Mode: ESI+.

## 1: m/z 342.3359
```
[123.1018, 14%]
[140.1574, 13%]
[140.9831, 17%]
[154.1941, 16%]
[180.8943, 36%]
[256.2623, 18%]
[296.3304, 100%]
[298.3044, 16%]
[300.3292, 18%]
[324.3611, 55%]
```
Ion formula probably C21H44NO2+. RT 2590 s.

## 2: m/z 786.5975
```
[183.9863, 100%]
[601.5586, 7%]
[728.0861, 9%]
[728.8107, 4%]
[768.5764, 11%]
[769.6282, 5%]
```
Ion formula probably C44H85NO8P+. RT 2593 s.

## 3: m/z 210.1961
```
[98.0964, 13%] "C6H12N+"
[113.1072, 9%] "C6H13N2+ (loss of C6H11N)"
[138.1275, 25%] "C9H16N+ (loss of C3H8N2)"
[148.1120, 7%]
[149.1198, 9%]
[153.1385, 100%] "C9H17N2+ (loss of C3H7N)"
[164.1067, 8%]
[192.1379, 8%]
[193.1696, 9%] "C12H21N2+ (loss of NH3)"
[210.1932, 18%]
```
Ion C12H24N3+, likely [M+H]+ of C12H23N3; structure open. RT 2595 s.

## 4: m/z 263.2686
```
[132.1381, 100%] "C7H18NO+"
```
Ion formula probably C14H35N2O2+. RT 2611 s.

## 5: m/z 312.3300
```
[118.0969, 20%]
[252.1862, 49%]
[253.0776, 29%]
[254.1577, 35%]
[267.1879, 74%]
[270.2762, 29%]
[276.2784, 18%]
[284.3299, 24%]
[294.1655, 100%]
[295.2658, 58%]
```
No formula scored well. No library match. RT 2620 s.

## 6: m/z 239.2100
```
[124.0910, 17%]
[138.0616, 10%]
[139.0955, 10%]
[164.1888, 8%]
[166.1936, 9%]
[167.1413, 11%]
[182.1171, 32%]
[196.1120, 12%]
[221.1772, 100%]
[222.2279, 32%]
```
Ion formula probably C14H27N2O+. A better scan would help confirm this. Much of the strong signal is not assigned to this ion. RT 2625 s.

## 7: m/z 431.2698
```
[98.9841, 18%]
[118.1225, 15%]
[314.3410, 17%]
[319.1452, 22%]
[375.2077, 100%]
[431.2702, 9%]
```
Mass differences fit C4H8 to 375.2077. Fragments with one fitting formula: 118.1225 C6H16NO+. No formula scored well. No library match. RT 2630 s.

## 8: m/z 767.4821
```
[331.3063, 6%]
[429.2519, 100%] "C24H39NaO3P+"
[459.3101, 54%] "C28H43O5+"
[749.5513, 11%]
[750.6359, 5%]
```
Ion C40H73NaO10P+, likely [M+Na]+ of C40H73O10P; structure open. Class: Glycerophospholipids. A better scan would help confirm this. RT 2644 s.

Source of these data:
Organism or sample type: Homo sapiens
MS platform: LTQ Orbitrap Velos
Study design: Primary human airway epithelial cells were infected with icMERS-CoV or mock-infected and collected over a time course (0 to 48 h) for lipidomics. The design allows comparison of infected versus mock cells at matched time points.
Run details: material: primary human airway epithelial cells; treatment: icMERS-CoV infection; time: 0 h; extract: MPLEx chloroform/methanol, organic phase; method: lipidomics, positive mode, LTQ Orbitrap Velos, HSS T3 column
Project: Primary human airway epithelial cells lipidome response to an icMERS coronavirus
